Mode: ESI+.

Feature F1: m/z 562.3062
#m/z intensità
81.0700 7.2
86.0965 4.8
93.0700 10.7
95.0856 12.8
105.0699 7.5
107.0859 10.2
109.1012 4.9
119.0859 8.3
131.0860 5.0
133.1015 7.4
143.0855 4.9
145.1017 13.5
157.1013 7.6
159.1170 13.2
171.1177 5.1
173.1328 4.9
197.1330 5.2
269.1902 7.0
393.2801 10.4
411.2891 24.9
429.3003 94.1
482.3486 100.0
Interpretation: Tentative composition C27H48NO9S+. (p = 0.76). RT 5.6 min.
Fragment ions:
  482.3486 C27H48NO6+ loss of SO3
  269.1902 C19H25O+
  197.1330 C15H17+
  173.1328 C13H17+
  171.1177 C13H15+
  159.1170 C12H15+
  157.1013 C12H13+
  145.1017 C11H13+
  143.0855 C11H11+
  133.1015 C10H13+
  131.0860 C10H11+
  119.0859 C9H11+
  109.1012 C8H13+
  107.0859 C8H11+
  105.0699 C8H9+
  95.0856 C7H11+
  93.0700 C7H9+
  81.0700 C6H9+

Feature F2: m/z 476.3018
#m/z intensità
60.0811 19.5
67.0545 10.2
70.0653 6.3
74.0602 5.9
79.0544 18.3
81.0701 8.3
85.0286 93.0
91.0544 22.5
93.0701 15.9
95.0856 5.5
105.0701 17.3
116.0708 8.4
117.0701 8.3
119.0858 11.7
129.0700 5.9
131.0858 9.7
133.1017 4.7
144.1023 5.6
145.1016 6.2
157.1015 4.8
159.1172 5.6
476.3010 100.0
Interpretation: A weak lead: CAR 20:6;O2, C27H41NO6, [M+H]+. (p = 0.70). RT 5.6 min.
Fragment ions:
  476.3010 C27H42NO6+ precursor
  159.1172 C12H15+
  157.1015 C12H13+
  145.1016 C11H13+
  144.1023 C7H14NO2+
  133.1017 C10H13+
  131.0858 C10H11+
  129.0700 C10H9+
  119.0858 C9H11+
  117.0701 C9H9+
  116.0708 C5H10NO2+
  105.0701 C8H9+
  95.0856 C7H11+
  93.0701 C7H9+
  91.0544 C7H7+
  85.0286 C4H5O2+
  81.0701 C6H9+
  79.0544 C6H7+
  74.0602 C3H8NO+
  70.0653 C4H8N+
  67.0545 C5H7+
  60.0811 C3H10N+

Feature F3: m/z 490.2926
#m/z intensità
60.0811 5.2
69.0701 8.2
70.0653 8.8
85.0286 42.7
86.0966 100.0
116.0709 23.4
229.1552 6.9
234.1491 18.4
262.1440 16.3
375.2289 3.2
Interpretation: Ion C26H40N3O6+, likely [M+H]+ of C26H39N3O6; structure open. Class: Carboxylic acids and derivatives. (p = 0.84). RT 5.6 min.
Fragment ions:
  262.1440 C15H20NO3+
  234.1491 C14H20NO2+
  229.1552 C11H21N2O3+
  116.0709 C5H10NO2+
  86.0966 C5H12N+
  85.0286 C4H5O2+
  70.0653 C4H8N+
  69.0701 C5H9+
  60.0811 C3H10N+

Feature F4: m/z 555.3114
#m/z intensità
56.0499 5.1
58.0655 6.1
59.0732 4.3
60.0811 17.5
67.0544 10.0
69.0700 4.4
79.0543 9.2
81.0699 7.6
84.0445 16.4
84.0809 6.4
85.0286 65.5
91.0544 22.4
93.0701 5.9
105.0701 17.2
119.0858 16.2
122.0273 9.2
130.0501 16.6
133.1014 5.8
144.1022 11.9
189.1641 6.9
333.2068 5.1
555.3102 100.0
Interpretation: Ranked ion formulas (unconfirmed): C28H47N2O7S+ 0.45. Small ions: 144.1022 C7H14NO2+, 133.1014 C10H13+, 130.0501 C5H8NO3+, 119.0858 C9H11+, 105.0701 C8H9+, 93.0701 C7H9+, 91.0544 C7H7+, 85.0286 C4H5O2+, 84.0809 C5H10N+, 84.0445 C4H6NO+, 81.0699 C6H9+, 79.0543 C6H7+, 69.0700 C5H9+, 67.0544 C5H7+, 60.0811 C3H10N+, 58.0655 C3H8N+, 56.0499 C3H6N+. RT 5.7 min.

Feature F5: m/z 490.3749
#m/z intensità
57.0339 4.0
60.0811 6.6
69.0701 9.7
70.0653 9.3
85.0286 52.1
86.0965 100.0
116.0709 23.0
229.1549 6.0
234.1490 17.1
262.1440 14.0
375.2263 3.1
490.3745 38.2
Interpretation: Tentative composition C26H52NO7+. Another ion of the same compound would help confirm this. (p = 0.85). RT 5.7 min.
Fragment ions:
  490.3745 C26H52NO7+ precursor
  262.1440 C15H20NO3+
  234.1490 C14H20NO2+
  116.0709 C5H10NO2+
  86.0965 C5H12N+
  85.0286 C4H5O2+
  70.0653 C4H8N+
  69.0701 C5H9+
  60.0811 C3H10N+

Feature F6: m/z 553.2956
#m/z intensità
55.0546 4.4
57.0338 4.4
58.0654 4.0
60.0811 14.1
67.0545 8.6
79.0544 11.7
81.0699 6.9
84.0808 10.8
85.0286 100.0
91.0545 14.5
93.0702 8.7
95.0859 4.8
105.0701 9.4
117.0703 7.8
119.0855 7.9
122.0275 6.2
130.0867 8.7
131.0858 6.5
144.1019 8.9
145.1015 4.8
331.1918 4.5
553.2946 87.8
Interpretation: Tentative composition C26H46N2NaO7S+. Another ion of the same compound would help confirm this. (p = 0.67). RT 5.7 min.
Fragment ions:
  553.2946 C26H46N2NaO7S+ precursor
  331.1918 C15H32NaO4S+
  145.1015 C11H13+
  144.1019 C7H14NO2+
  131.0858 C10H11+
  130.0867 C6H12NO2+
  122.0275 C3H8NO2S+
  119.0855 C9H11+
  117.0703 C9H9+
  105.0701 C8H9+
  95.0859 C7H11+
  93.0702 C7H9+
  91.0545 C7H7+
  85.0286 C4H5O2+
  84.0808 C5H10N+
  81.0699 C6H9+
  79.0544 C6H7+
  67.0545 C5H7+
  60.0811 C3H10N+
  58.0654 C3H8N+
  57.0338 C3H5O+
  55.0546 C4H7+

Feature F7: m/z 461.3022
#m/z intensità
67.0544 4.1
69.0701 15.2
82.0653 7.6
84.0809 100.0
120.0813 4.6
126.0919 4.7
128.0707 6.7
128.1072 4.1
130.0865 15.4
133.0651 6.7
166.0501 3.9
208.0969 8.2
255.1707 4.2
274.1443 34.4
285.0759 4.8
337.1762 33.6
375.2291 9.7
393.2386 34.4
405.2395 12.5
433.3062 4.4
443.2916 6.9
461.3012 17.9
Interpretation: Ion C26H41N2O5+, likely [M+H]+ of C26H40N2O5; structure open. (p = 0.87). RT 5.7 min.
Fragment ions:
  461.3012 C26H41N2O5+ precursor
  443.2916 C26H39N2O4+ loss of H2O
  433.3062 C25H41N2O4+ loss of CO
  405.2395 C22H33N2O5+ loss of C4H8
  393.2386 C21H33N2O5+ loss of C5H8
  375.2291 C21H31N2O4+ loss of C5H10O
  337.1762 C17H25N2O5+
  274.1443 C16H20NO3+
  255.1707 C13H23N2O3+
  208.0969 C11H14NO3+
  133.0651 C9H9O+
  130.0865 C6H12NO2+
  128.1072 C7H14NO+
  128.0707 C6H10NO2+
  126.0919 C7H12NO+
  120.0813 C8H10N+
  84.0809 C5H10N+
  82.0653 C5H8N+
  69.0701 C5H9+
  67.0544 C5H7+

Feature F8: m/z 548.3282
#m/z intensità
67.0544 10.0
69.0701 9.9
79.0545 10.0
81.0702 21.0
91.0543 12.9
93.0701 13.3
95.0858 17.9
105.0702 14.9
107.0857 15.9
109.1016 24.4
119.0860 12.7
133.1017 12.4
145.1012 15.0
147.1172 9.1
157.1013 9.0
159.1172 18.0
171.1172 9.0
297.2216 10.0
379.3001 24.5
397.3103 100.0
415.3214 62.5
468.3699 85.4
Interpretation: Composition C27H50NO8S+; not identified further. Class: Steroids and steroid derivatives. (p = 1.00). RT 5.7 min.
Fragment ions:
  468.3699 C27H50NO5+ loss of SO3
  297.2216 C21H29O+
  171.1172 C13H15+
  159.1172 C12H15+
  157.1013 C12H13+
  147.1172 C11H15+
  145.1012 C11H13+
  133.1017 C10H13+
  119.0860 C9H11+
  109.1016 C8H13+
  107.0857 C8H11+
  105.0702 C8H9+
  95.0858 C7H11+
  93.0701 C7H9+
  91.0543 C7H7+
  81.0702 C6H9+
  79.0545 C6H7+
  69.0701 C5H9+
  67.0544 C5H7+

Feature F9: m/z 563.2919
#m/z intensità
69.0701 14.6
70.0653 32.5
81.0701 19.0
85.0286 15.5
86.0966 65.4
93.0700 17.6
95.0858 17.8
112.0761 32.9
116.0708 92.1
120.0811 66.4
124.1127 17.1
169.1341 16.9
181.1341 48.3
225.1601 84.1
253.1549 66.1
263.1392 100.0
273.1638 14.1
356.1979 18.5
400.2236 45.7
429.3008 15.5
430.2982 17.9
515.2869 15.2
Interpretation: Ion C28H43N4O6S+, likely [M+H]+ of C28H42N4O6S; structure open. This scan alone may not settle the call. (p = 0.79). RT 5.7 min.
Fragment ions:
  515.2869 C27H39N4O6+ loss of CH4S
  430.2982 C26H40NO4+
  400.2236 C22H30N3O4+
  356.1979 C20H26N3O3+
  263.1392 C14H19N2O3+
  253.1549 C13H21N2O3+
  225.1601 C12H21N2O2+
  181.1341 C10H17N2O+
  169.1341 C9H17N2O+
  124.1127 C8H14N+
  120.0811 C8H10N+
  116.0708 C5H10NO2+
  112.0761 C6H10NO+
  95.0858 C7H11+
  93.0700 C7H9+
  86.0966 C5H12N+
  85.0286 C4H5O2+
  81.0701 C6H9+
  70.0653 C4H8N+
  69.0701 C5H9+

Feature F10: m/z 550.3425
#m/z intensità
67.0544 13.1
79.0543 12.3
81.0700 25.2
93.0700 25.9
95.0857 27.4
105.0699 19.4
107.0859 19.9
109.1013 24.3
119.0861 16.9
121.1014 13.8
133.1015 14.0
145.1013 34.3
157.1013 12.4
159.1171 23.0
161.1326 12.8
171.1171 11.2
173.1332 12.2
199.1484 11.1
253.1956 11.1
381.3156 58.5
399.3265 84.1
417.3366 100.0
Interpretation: Composition C27H52NO8S+; not identified further. Class: Steroids and steroid derivatives. (p = 0.99). RT 5.8 min.
Fragment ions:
  253.1956 C19H25+
  199.1484 C15H19+
  173.1332 C13H17+
  171.1171 C13H15+
  161.1326 C12H17+
  159.1171 C12H15+
  157.1013 C12H13+
  145.1013 C11H13+
  133.1015 C10H13+
  121.1014 C9H13+
  119.0861 C9H11+
  109.1013 C8H13+
  107.0859 C8H11+
  105.0699 C8H9+
  95.0857 C7H11+
  93.0700 C7H9+
  81.0700 C6H9+
  79.0543 C6H7+
  67.0544 C5H7+

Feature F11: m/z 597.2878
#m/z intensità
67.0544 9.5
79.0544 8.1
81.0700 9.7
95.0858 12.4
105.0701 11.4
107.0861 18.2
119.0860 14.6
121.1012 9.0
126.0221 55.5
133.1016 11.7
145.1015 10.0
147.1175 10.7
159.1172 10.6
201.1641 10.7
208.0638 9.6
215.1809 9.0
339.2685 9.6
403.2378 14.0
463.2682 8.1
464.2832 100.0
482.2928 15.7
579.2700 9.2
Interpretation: Likely Taurochenodeoxycholic acid 3-sulfate, CC(CCC(=O)NCCS(=O)(=O)O)C1CCC2C3C(O)CC4CC(OS(=O)(=O)O)CCC4(C)C3CCC12C or a close isomer (C26H45NO9S2, [M+NH4]+). Class: Steroids and steroid derivatives. (p = 0.86). RT 5.8 min.
Fragment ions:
  339.2685 C24H35O+
  215.1809 C16H23+
  208.0638 C7H14NO4S+
  201.1641 C15H21+
  159.1172 C12H15+
  147.1175 C11H15+
  145.1015 C11H13+
  133.1016 C10H13+
  126.0221 C2H8NO3S+
  121.1012 C9H13+
  119.0860 C9H11+
  107.0861 C8H11+
  105.0701 C8H9+
  95.0858 C7H11+
  81.0700 C6H9+
  79.0544 C6H7+
  67.0544 C5H7+
Chance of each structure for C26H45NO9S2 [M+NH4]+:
  0.22 Taurochenodeoxycholic acid 3-sulfate, CC(CCC(=O)NCCS(=O)(=O)O)C1CCC2C3C(O)CC4CC(OS(=O)(=O)O)CCC4(C)C3CCC12C
  0.12 Taurochenodeoxycholic acid 7-sulfate, CC(CCC(=O)NCCS(=O)(=O)O)C1CCC2C3C(OS(=O)(=O)O)CC4CC(O)CCC4(C)C3CCC12C
  0.09 taurodeoxycholic acid 3-sulfate, CC(CCC(=O)NCCS(=O)(=O)O)C1CCC2C3CCC4CC(OS(=O)(=O)O)CCC4(C)C3CC(O)C12C
  0.57 none of these

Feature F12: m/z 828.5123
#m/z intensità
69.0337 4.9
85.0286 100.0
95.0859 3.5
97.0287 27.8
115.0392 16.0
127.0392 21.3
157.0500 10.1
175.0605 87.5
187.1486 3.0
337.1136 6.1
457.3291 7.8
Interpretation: Ion C43H74NO14+, likely [M+NH4]+ of C43H70O14; structure open. (p = 0.87). RT 5.8 min.
Fragment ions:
  337.1136 C13H21O10+
  175.0605 C7H11O5+
  157.0500 C7H9O4+
  127.0392 C6H7O3+
  115.0392 C5H7O3+
  97.0287 C5H5O2+
  85.0286 C4H5O2+
  69.0337 C4H5O+

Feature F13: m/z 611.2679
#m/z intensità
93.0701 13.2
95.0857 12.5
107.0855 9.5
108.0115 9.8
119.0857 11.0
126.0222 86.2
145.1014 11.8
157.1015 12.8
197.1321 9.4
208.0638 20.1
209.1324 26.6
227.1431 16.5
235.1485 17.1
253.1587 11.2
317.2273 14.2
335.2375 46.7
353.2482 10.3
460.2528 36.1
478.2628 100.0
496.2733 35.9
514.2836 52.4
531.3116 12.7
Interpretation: Ion C26H47N2O10S2+, likely [M+NH4]+ of C26H43NO10S2; structure open. (p = 0.85). RT 5.9 min.
Fragment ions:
  531.3116 C26H47N2O7S+ loss of SO3
  514.2836 C26H44NO7S+ loss of H3NO3S
  460.2528 C22H38NO9+
  227.1431 C16H19O+
  208.0638 C7H14NO4S+
  197.1321 C15H17+
  157.1015 C12H13+
  145.1014 C11H13+
  126.0222 C2H8NO3S+
  119.0857 C9H11+
  108.0115 C2H6NO2S+
  107.0855 C8H11+
  95.0857 C7H11+
  93.0701 C7H9+
Chance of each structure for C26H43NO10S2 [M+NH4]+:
  0.06 CC(CCC(=O)NCCS(=O)(=O)O)C1CCC2C3C(=O)CC4CC(OS(=O)(=O)O)CCC4(C)C3CC(O)C12C (in silico)
  0.04 CC(CCC(=O)NCCS(=O)(=O)O)C1CCC2C3C(OS(=O)(=O)O)CC4CC(=O)CCC4(C)C3CC(O)C12C (in silico)
  0.90 none of these

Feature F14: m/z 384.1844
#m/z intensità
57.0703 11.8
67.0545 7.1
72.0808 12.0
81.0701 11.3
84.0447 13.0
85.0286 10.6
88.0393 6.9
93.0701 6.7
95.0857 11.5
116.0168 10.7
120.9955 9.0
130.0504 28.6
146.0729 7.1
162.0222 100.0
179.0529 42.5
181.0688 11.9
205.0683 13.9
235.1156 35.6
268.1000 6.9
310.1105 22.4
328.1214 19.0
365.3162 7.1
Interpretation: Ion C19H30NO5S+, likely [M+H]+ of C19H29NO5S; structure open. (p = 0.82). RT 5.9 min.
Fragment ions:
  328.1214 C15H22NO5S+ loss of C4H8
  310.1105 C15H20NO4S+ loss of C4H10O
  268.1000 C13H18NO3S+
  235.1156 C14H19OS+
  205.0683 C12H13OS+
  181.0688 C10H13OS+
  179.0529 C10H11OS+
  162.0222 C5H8NO3S+
  130.0504 C5H8NO3+
  120.9955 C3H5O3S+
  116.0168 C4H6NOS+
  95.0857 C7H11+
  93.0701 C7H9+
  88.0393 C3H6NO2+
  85.0286 C4H5O2+
  84.0447 C4H6NO+
  81.0701 C6H9+
  72.0808 C4H10N+
  67.0545 C5H7+
  57.0703 C4H9+

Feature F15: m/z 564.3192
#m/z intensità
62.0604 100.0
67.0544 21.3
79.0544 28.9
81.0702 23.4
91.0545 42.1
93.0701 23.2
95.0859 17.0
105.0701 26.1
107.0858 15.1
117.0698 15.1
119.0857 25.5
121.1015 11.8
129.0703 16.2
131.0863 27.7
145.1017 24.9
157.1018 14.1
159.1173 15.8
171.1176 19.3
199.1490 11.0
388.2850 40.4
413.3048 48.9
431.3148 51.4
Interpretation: Tentative composition C27H50NO9S+. This scan alone may not settle the call. (p = 0.83). RT 5.9 min.
Fragment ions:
  388.2850 C24H38NO3+
  199.1490 C15H19+
  171.1176 C13H15+
  159.1173 C12H15+
  157.1018 C12H13+
  145.1017 C11H13+
  131.0863 C10H11+
  129.0703 C10H9+
  121.1015 C9H13+
  119.0857 C9H11+
  117.0698 C9H9+
  107.0858 C8H11+
  105.0701 C8H9+
  95.0859 C7H11+
  93.0701 C7H9+
  91.0545 C7H7+
  81.0702 C6H9+
  79.0544 C6H7+
  67.0544 C5H7+

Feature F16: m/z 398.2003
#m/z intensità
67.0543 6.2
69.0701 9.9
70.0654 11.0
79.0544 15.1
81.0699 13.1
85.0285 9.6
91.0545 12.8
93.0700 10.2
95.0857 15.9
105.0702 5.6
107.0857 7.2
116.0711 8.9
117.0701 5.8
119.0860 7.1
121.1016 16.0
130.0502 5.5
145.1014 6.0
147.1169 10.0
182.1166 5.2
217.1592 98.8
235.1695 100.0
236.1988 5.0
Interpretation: Tentative composition C20H32NO5S+. (p = 0.53). RT 5.9 min.
Fragment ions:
  235.1695 C15H23O2+
  217.1592 C15H21O+
  147.1169 C11H15+
  145.1014 C11H13+
  130.0502 C5H8NO3+
  121.1016 C9H13+
  119.0860 C9H11+
  117.0701 C9H9+
  116.0711 C5H10NO2+
  107.0857 C8H11+
  105.0702 C8H9+
  95.0857 C7H11+
  93.0700 C7H9+
  91.0545 C7H7+
  85.0285 C4H5O2+
  81.0699 C6H9+
  79.0544 C6H7+
  70.0654 C4H8N+
  69.0701 C5H9+
  67.0543 C5H7+

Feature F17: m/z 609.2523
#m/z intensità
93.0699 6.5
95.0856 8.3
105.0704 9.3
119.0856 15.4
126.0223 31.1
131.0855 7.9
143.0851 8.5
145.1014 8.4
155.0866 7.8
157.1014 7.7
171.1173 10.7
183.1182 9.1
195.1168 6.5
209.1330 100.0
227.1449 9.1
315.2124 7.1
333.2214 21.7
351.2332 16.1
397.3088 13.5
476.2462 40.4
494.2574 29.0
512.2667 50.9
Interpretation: Tentative composition C26H45N2O10S2+. Class: Steroids and steroid derivatives. (p = 0.76). RT 5.9 min.
Fragment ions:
  476.2462 C23H40O8S+•
  397.3088 C22H41N2O4+
  315.2124 C24H27+
  183.1182 C14H15+
  171.1173 C13H15+
  157.1014 C12H13+
  155.0866 C12H11+
  145.1014 C11H13+
  143.0851 C11H11+
  131.0855 C10H11+
  126.0223 C2H8NO3S+
  119.0856 C9H11+
  105.0704 C8H9+
  95.0856 C7H11+
  93.0699 C7H9+
Chance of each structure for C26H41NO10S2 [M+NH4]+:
  0.11 CC(CCC(=O)NCCS(=O)(=O)O)C1CCC2C3C(=O)CC4CC(=O)CCC4(C)C3CC(OS(=O)(=O)O)C12C (in silico)
  0.04 CC(CCC(=O)NCCS(=O)(=O)O)C1CCC2C3C(OS(=O)(=O)O)CC4=CC(=O)CCC4(C)C3CC(O)C12C (in silico)
  0.85 none of these

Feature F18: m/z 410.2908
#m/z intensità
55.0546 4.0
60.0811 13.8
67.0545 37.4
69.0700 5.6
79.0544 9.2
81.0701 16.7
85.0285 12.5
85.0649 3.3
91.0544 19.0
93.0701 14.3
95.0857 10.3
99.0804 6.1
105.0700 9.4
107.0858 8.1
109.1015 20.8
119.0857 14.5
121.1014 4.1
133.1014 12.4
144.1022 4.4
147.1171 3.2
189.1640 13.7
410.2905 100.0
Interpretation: Ion C23H40NO5+, likely [M+H]+ of C23H39NO5; structure open. (p = 0.81). RT 6.0 min.
Fragment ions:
  410.2905 C23H40NO5+ precursor
  189.1640 C14H21+
  147.1171 C11H15+
  144.1022 C7H14NO2+
  133.1014 C10H13+
  121.1014 C9H13+
  119.0857 C9H11+
  109.1015 C8H13+
  107.0858 C8H11+
  105.0700 C8H9+
  99.0804 C6H11O+
  95.0857 C7H11+
  93.0701 C7H9+
  91.0544 C7H7+
  85.0649 C5H9O+
  85.0285 C4H5O2+
  81.0701 C6H9+
  79.0544 C6H7+
  69.0700 C5H9+
  67.0545 C5H7+
  60.0811 C3H10N+
  55.0546 C4H7+

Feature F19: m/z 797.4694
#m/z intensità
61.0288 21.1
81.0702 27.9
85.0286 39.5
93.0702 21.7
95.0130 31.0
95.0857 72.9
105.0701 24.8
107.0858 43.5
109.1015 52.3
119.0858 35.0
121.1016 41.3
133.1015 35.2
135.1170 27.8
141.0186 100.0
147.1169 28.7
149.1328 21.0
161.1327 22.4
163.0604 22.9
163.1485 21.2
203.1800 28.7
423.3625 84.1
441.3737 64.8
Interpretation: Tentatively Soyasaponin III, CC1(C)CC(O)C2(C)CCC3(C)C(=CCC4C5(C)CCC(OC6OC(C(=O)O)C(O)C(O)C6OC6OC(CO)C(O)C(O)C6O)C(C)(CO)C5CCC43C)C2C1 or a related isomer (C42H68O14, [M+H]+). (p = 0.52). RT 6.0 min.
Fragment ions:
  441.3737 C30H49O2+
  423.3625 C30H47O+
  203.1800 C15H23+
  163.1485 C12H19+
  163.0604 C6H11O5+
  161.1327 C12H17+
  149.1328 C11H17+
  147.1169 C11H15+
  141.0186 C6H5O4+
  135.1170 C10H15+
  133.1015 C10H13+
  121.1016 C9H13+
  119.0858 C9H11+
  109.1015 C8H13+
  107.0858 C8H11+
  105.0701 C8H9+
  95.0857 C7H11+
  95.0130 C5H3O2+
  93.0702 C7H9+
  85.0286 C4H5O2+
  81.0702 C6H9+
  61.0288 C2H5O2+
Chance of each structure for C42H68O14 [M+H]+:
  0.29 Soyasaponin III, CC1(C)CC(O)C2(C)CCC3(C)C(=CCC4C5(C)CCC(OC6OC(C(=O)O)C(O)C(O)C6OC6OC(CO)C(O)C(O)C6O)C(C)(CO)C5CCC43C)C2C1
  0.71 none of these

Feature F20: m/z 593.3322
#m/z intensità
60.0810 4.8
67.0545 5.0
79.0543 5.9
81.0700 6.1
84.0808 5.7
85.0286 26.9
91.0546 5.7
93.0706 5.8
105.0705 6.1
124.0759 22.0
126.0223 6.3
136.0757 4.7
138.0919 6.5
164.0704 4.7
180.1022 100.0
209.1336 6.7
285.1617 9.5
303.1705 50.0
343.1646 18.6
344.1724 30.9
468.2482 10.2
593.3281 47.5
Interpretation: Ion C33H45N4O6+, likely [M+H]+ of C33H44N4O6; structure open. This scan alone may not settle the call. (p = 0.83). RT 6.0 min.
Fragment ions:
  593.3281 C33H45N4O6+ precursor
  468.2482 C26H34N3O5+
  344.1724 C19H24N2O4+•
  343.1646 C19H23N2O4+
  303.1705 C17H23N2O3+
  285.1617 C17H21N2O2+
  209.1336 C16H17+
  180.1022 C10H14NO2+
  164.0704 C9H10NO2+
  138.0919 C8H12NO+
  136.0757 C8H10NO+
  124.0759 C7H10NO+
  105.0705 C8H9+
  93.0706 C7H9+
  91.0546 C7H7+
  85.0286 C4H5O2+
  84.0808 C5H10N+
  81.0700 C6H9+
  79.0543 C6H7+
  67.0545 C5H7+
  60.0810 C3H10N+
Chance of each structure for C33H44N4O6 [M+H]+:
  0.30 Urobilinogen, CCC1=C(C)C(Cc2[nH]c(Cc3[nH]c(CC4NC(=O)C(C)=C4CC)c(C)c3CCC(=O)O)c(CCC(=O)O)c2C)NC1=O
  0.70 none of these

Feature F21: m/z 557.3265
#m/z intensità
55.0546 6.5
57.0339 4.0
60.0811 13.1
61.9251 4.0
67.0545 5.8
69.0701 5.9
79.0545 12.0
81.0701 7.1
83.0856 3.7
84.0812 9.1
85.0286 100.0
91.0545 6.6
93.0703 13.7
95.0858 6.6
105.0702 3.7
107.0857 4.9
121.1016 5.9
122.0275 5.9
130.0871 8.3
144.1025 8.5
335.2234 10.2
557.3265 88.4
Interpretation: Ranked ion formulas (unconfirmed): C28H49N2O7S+ 0.10. Small ions: 144.1025 C7H14NO2+, 130.0871 C6H12NO2+, 121.1016 C9H13+, 95.0858 C7H11+, 93.0703 C7H9+, 91.0545 C7H7+, 85.0286 C4H5O2+, 84.0812 C5H10N+, 81.0701 C6H9+, 79.0545 C6H7+, 69.0701 C5H9+, 67.0545 C5H7+, 60.0811 C3H10N+, 55.0546 C4H7+. RT 6.0 min.

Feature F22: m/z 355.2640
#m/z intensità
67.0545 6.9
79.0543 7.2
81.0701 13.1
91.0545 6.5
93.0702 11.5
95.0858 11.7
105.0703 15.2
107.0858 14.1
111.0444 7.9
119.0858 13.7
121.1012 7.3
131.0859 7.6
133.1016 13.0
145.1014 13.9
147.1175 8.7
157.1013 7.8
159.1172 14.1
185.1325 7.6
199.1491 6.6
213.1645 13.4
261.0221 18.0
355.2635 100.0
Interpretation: Composition C24H35O2+; not identified further. Class: Steroids and steroid derivatives. May be an in-source fragment. (p = 1.00). RT 6.0 min.
Fragment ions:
  355.2635 C24H35O2+ precursor
  213.1645 C16H21+
  199.1491 C15H19+
  185.1325 C14H17+
  159.1172 C12H15+
  157.1013 C12H13+
  147.1175 C11H15+
  145.1014 C11H13+
  133.1016 C10H13+
  131.0859 C10H11+
  121.1012 C9H13+
  119.0858 C9H11+
  111.0444 C6H7O2+
  107.0858 C8H11+
  105.0703 C8H9+
  95.0858 C7H11+
  93.0702 C7H9+
  91.0545 C7H7+
  81.0701 C6H9+
  79.0543 C6H7+
  67.0545 C5H7+

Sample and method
Source: Mus musculus
Acquired on: Q Exactive
Sample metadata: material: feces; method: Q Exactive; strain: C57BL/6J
Study: Hyperglycemic Gut Antibiotic Resilience
